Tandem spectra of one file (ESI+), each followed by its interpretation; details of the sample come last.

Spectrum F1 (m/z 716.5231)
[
79.0552 : 3.0,
81.0706 : 21.0 <C6H9+>,
83.0862 : 11.5 <C6H11+>,
85.1019 : 2.4,
86.0970 : 3.2,
89.0602 : 2.5,
93.0707 : 3.6,
95.0862 : 25.2 <C7H11+>,
97.1015 : 10.6 <C7H13+>,
109.1015 : 11.1 <C8H13+>,
111.1169 : 3.6,
121.1011 : 14.6 <C9H13+>,
123.1168 : 4.3 <C9H15+>,
135.1176 : 13.5 <C10H15+>,
149.1325 : 3.7,
151.1475 : 2.9,
184.0732 : 47.3 <C5H15NO4P+>,
228.2108 : 2.1,
237.2215 : 3.0,
247.2412 : 2.9,
264.2654 : 2.3,
265.2522 : 3.1,
280.2625 : 3.2,
384.3257 : 2.3,
507.2283 : 2.6,
555.3344 : 2.2,
575.5038 : 100.0,
590.2839 : 2.4
]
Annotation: Ion formula C39H75NO8P+; adduct and structure open. Class: Glycerophospholipids. Estimated probability 1.00. Elutes at 15.5 min.

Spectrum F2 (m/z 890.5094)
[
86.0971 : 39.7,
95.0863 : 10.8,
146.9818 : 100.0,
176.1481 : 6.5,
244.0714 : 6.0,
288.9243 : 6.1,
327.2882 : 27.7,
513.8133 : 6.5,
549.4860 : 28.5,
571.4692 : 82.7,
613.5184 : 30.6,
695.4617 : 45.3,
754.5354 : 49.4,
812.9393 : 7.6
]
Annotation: By mass alone: 95.0863 C7H11+, 86.0971 C5H12N+. Often a marker: 86.0971 (leucine or isoleucine immonium); isomers are possible. Elutes at 15.6 min.

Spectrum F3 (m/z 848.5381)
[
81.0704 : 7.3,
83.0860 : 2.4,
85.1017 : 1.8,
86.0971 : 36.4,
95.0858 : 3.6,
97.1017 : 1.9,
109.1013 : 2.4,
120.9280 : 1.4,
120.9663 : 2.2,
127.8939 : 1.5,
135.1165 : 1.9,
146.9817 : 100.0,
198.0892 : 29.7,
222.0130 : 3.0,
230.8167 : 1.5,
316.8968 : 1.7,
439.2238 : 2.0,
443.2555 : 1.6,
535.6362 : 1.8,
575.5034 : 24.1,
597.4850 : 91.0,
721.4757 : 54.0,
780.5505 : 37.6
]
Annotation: By mass alone: 86.0971 C5H12N+, 81.0704 C6H9+. Often a marker: 86.0971 (leucine or isoleucine immonium); isomers are possible. Elutes at 15.6 min.

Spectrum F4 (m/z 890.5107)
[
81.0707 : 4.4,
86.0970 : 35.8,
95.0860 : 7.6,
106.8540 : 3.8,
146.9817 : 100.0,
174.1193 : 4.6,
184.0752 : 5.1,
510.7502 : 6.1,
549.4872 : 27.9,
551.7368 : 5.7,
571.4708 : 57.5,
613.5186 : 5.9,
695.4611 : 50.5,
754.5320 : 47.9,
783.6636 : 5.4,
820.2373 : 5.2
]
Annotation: By mass alone: 95.0860 C7H11+, 86.0970 C5H12N+. Elutes at 15.9 min.

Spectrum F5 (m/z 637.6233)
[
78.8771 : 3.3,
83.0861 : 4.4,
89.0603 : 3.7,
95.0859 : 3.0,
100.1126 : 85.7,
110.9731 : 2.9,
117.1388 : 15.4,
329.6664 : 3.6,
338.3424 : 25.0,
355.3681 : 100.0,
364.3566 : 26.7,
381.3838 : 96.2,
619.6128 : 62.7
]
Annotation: C40H81N2O3+; most likely C40H80N2O3 as [M+H]+. No structure assigned. Elutes at 16.0 min.

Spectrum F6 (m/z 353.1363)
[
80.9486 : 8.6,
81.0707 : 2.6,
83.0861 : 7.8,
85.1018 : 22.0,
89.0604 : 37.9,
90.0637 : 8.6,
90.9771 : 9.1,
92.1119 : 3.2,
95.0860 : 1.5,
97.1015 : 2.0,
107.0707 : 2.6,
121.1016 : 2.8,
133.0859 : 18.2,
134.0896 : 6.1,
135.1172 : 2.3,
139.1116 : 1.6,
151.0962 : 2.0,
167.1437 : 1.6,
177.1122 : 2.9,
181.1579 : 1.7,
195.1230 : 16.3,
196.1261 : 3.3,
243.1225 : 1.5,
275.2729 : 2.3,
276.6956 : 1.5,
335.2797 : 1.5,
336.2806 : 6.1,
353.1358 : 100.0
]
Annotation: By mass alone: 135.1172 C10H15+, 121.1016 C9H13+, 107.0707 C4H11O3+, 97.1015 C7H13+, 89.0604 C4H9O2+, 85.1018 C6H13+, 83.0861 C6H11+, 81.0707 C6H9+. Often a marker: 89.0604 (polyethylene glycol unit); isomers are possible. Elutes at 16.0 min.

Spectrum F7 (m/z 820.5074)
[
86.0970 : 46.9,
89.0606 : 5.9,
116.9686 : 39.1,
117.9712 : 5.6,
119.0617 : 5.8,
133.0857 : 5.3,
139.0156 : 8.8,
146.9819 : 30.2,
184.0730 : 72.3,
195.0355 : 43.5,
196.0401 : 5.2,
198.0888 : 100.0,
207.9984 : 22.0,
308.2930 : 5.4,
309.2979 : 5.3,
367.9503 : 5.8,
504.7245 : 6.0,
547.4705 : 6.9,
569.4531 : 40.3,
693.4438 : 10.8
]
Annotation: By mass alone: 89.0606 C4H9O2+, 86.0970 C5H12N+. Elutes at 16.0 min.

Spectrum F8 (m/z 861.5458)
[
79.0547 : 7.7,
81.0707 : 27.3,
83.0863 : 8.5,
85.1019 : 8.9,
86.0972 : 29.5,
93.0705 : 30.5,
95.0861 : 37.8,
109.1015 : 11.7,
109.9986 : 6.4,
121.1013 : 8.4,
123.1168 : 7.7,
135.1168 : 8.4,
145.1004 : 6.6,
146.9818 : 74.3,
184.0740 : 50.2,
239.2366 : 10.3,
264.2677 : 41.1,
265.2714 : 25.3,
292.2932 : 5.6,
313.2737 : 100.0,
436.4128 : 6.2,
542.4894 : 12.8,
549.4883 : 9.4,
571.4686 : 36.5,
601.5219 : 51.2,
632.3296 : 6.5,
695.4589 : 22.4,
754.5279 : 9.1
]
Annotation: By mass alone: 123.1168 C9H15+, 121.1013 C9H13+, 109.1015 C8H13+, 95.0861 C7H11+, 93.0705 C7H9+, 86.0972 C5H12N+, 85.1019 C6H13+, 83.0863 C6H11+, 81.0707 C6H9+, 79.0547 C6H7+. Elutes at 16.1 min.

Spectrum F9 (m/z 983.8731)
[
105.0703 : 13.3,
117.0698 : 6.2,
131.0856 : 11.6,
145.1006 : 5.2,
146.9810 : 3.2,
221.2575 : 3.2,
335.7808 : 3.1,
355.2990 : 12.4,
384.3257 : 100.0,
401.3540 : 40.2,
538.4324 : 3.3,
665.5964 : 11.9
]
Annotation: By mass alone: 131.0856 C10H11+, 105.0703 C8H9+. Elutes at 16.1 min.

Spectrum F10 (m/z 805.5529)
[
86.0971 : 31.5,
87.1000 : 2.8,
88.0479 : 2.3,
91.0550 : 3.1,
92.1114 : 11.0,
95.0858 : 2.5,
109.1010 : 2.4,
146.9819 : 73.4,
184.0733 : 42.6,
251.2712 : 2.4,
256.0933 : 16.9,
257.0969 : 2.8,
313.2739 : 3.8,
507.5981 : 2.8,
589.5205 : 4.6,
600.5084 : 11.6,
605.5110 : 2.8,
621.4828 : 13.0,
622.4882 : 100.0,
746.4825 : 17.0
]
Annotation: Probably PC 36:4, C44H80NO8P, as [M+Na]+. The selected precursor is its M+1 isotope peak. Estimated probability 0.78. Elutes at 16.4 min.

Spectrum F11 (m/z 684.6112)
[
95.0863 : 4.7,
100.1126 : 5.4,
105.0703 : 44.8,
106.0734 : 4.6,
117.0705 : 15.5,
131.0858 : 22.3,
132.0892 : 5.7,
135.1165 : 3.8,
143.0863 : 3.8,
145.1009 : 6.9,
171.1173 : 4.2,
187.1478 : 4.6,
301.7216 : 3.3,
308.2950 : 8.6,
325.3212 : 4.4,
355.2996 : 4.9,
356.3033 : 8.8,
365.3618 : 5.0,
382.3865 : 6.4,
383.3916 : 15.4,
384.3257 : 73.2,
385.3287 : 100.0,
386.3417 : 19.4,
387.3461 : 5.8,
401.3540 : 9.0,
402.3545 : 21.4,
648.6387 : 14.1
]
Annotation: Neutral losses: HCl to 648.6387. By mass alone: 131.0858 C10H11+, 117.0705 C9H9+, 105.0703 C8H9+, 100.1126 C6H14N+. Elutes at 16.4 min.

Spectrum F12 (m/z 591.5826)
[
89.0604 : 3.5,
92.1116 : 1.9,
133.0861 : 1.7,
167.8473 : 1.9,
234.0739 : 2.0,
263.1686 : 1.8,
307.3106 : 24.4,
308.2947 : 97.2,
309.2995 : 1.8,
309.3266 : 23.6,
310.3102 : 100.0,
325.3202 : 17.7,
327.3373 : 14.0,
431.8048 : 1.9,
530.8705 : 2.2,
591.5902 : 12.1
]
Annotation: C38H75N2O2+; most likely C38H74N2O2 as [M+H]+. No structure assigned. Elutes at 16.5 min.

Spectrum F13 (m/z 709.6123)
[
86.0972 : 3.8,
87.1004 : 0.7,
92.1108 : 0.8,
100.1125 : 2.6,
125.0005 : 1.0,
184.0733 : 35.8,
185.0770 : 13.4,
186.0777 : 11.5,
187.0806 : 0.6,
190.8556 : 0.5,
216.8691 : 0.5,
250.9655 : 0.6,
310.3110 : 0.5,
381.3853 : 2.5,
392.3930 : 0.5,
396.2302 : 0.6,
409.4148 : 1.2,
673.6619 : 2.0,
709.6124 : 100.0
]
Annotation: By mass alone: 100.1125 C6H14N+, 86.0972 C5H12N+. Elutes at 16.5 min.

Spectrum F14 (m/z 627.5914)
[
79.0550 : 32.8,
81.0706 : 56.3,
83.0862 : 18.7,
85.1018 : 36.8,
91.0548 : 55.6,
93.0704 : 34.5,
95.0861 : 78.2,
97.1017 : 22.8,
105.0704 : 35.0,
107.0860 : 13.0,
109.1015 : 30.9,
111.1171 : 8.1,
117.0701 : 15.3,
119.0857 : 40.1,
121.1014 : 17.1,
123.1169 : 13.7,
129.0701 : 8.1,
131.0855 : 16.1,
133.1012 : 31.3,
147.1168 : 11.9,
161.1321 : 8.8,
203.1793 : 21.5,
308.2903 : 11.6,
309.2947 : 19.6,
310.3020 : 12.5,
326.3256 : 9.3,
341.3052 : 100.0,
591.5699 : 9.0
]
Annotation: By mass alone: 129.0701 C10H9+, 123.1169 C9H15+, 121.1014 C9H13+, 119.0857 C9H11+, 117.0701 C9H9+, 111.1171 C8H15+, 109.1015 C8H13+, 107.0860 C8H11+, 105.0704 C8H9+, 97.1017 C7H13+, 95.0861 C7H11+, 93.0704 C7H9+, 91.0548 C7H7+, 85.1018 C6H13+, 83.0862 C6H11+, 81.0706 C6H9+, 79.0550 C6H7+. Often a marker: 91.0548 (benzyl or tropylium); isomers are possible. Elutes at 16.8 min.

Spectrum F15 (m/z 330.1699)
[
79.0548 : 1.7,
91.0549 : 7.5 <C7H7+>,
93.0702 : 2.2,
98.9847 : 31.2,
103.0545 : 1.6,
105.0703 : 37.2 <C8H9+>,
107.0495 : 41.0 <C7H7O+>,
117.0697 : 1.8,
119.0491 : 2.8,
119.0854 : 2.6,
121.0280 : 2.8,
121.0651 : 33.8 <C8H9O+>,
128.0621 : 2.1,
131.0491 : 6.7 <C9H7O+ (C10H17NO3 lost)>,
131.0853 : 5.3 <C10H11+ (C9H13NO4 lost)>,
133.0649 : 100.0 <C9H9O+ (C10H15NO3 lost)>,
135.0806 : 2.8,
143.0851 : 1.5,
145.0645 : 11.4 <C10H9O+ (C9H15NO3 lost)>,
147.0806 : 11.7 <C10H11O+ (C9H13NO3 lost)>,
159.0807 : 21.3 <C11H11O+ (C8H13NO3 lost)>,
163.0752 : 54.8 <C10H11O2+ (C9H13NO2 lost)>,
171.0804 : 7.1 <C12H11O+ (C7H13NO3 lost)>,
177.0912 : 11.4 <C11H13O2+ (C8H11NO2 lost)>,
189.0908 : 21.1,
207.1024 : 2.1,
209.0576 : 1.5,
330.1685 : 2.3 <precursor>
]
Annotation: Tentatively c1cc(OCC2CO2)ccc1Cc1ccc(OCC2CO2)cc1 or a related isomer (C19H20O4, [M+NH4]+). Class: Benzene and substituted derivatives. Estimated probability 0.57. Elutes at 16.8 min.
Chance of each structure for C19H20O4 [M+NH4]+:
c1cc(OCC2CO2)ccc1Cc1ccc(OCC2CO2)cc1 (0.15)
c1ccc(OCC2CO2)c(Cc2ccccc2OCC2CO2)c1 (0.12)
c1ccc(OCC2CO2)c(Cc2ccc(OCC3CO3)cc2)c1 (0.07)
something else (0.66)

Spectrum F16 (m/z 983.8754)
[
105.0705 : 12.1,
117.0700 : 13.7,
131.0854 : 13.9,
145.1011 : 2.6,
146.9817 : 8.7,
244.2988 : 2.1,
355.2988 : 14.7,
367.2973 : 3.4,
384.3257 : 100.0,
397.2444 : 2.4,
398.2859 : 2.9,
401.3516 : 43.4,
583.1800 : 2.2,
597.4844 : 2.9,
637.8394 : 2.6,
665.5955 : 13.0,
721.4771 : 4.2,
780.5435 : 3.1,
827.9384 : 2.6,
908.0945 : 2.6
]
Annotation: By mass alone: 117.0700 C9H9+, 105.0705 C8H9+. Elutes at 16.8 min.

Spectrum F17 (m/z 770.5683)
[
81.0705 : 1.1,
86.0971 : 20.8 <C5H12N+>,
95.0860 : 1.5,
104.1075 : 1.1,
121.1008 : 1.2,
125.0004 : 5.0 <C2H6O4P+>,
146.9817 : 4.9,
162.9555 : 24.0,
184.0084 : 1.0,
184.0733 : 100.0 <C5H15NO4P+>,
226.9515 : 1.7,
341.3038 : 1.7,
549.4891 : 1.3,
629.5455 : 7.3,
711.4333 : 5.0
]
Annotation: Ion formula probably C43H81NO8P+. Estimated probability 0.81. Elutes at 17.1 min.

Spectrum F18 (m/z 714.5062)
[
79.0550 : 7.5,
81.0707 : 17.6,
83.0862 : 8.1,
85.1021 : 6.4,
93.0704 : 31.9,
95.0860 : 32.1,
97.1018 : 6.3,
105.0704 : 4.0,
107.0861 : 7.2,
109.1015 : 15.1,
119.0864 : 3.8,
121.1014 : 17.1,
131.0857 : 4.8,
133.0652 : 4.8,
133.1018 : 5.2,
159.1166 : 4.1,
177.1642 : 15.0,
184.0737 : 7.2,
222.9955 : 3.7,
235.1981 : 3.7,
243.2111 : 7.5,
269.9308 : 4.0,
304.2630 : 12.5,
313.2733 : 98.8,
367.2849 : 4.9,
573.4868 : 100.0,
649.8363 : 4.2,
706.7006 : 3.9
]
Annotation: Ion formula C39H73NO8P+; adduct and structure open. Elutes at 17.2 min.

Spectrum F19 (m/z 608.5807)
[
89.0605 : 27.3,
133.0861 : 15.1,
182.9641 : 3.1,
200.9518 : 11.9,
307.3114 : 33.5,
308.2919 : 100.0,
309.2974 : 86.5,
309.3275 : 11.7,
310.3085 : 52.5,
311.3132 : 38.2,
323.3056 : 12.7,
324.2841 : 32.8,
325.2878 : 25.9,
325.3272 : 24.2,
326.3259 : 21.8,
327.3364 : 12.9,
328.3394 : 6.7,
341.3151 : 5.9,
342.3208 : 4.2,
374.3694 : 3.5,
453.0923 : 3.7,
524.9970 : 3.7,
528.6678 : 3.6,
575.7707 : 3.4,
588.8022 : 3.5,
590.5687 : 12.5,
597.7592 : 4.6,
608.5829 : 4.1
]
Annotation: Ion formula probably C38H75N2O3+. The selected precursor is its M+1 isotope peak. Elutes at 17.3 min.

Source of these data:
Sample origin: Homo sapiens
Acquired on: Exactive (Thermo Scientific)
Preparation in this study: Lipids extracted from cells, resuspended in chloroform/methanol 2:1; Ultimate 3000 UHPLC, Accucore C18 reverse phase column, Q Exactive Orbitrap, positive ESI, m/z 250-1800.
Extract: chloroform/methanol
Strain: HepG2
Treatment: palmitate
Material: hepatoma cells
Dataset: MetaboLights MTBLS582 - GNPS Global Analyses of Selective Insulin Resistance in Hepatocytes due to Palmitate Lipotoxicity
